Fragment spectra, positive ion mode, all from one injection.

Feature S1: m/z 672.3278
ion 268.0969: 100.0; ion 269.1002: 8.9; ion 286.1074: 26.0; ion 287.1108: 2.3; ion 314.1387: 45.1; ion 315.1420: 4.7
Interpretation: Ranked ion formulas (unconfirmed): C38H46N3O8+ 0.09. Retention 6.2 min.

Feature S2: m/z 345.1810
ion 268.0970: 100.0 "C16H14NO3+ (C3H11NO lost)"; ion 269.1004: 10.6; ion 286.1075: 44.3 "C16H16NO4+ (C3H9N lost)"; ion 287.1110: 4.8; ion 298.1074: 1.4; ion 300.1233: 8.6 "C17H18NO4+ (C2H7N lost)"; ion 301.1268: 1.1
Interpretation: Ion formula probably C19H25N2O4+. Retention 5.6 min.
Possible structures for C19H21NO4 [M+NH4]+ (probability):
- 0.12 CCCOC(=O)c1cccc(N2C(=O)C3C4CCC(C4)C3C2=O)c1
- 0.08 CC(C)OC(=O)c1cccc(N2C(=O)C3C4CCC(C4)C3C2=O)c1
- 0.04 CC(C)OC(=O)c1cc2cc3c4c(c2oc1=O)CCCN4CCC3
- 0.76 something else

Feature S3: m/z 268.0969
ion 121.1013: 0.5; ion 123.0807: 1.4; ion 169.0861: 0.8; ion 184.1124: 1.6 "C13H14N+ (C3O3 lost)"; ion 212.1073: 2.8 "C14H14NO+ (C2O2 lost)"; ion 227.1390: 0.5; ion 227.1758: 0.7; ion 240.1021: 0.6 "C15H14NO2+ (CO lost)"; ion 268.0971: 100.0 "precursor"
Interpretation: [M+H-H2O]+ of C16H15NO4, probably Coumarin 343, O=C(O)c1cc2cc3c4c(c2oc1=O)CCCN4CCC3. Retention 6.1 min.
Possible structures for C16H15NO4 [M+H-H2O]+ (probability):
- 0.72 Coumarin 343, O=C(O)c1cc2cc3c4c(c2oc1=O)CCCN4CCC3
- 0.28 something else

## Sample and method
MS platform: Q Exactive
Run type: pooled QC
Method: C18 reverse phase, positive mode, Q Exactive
Data set: Populus trees 153 microbial isolates
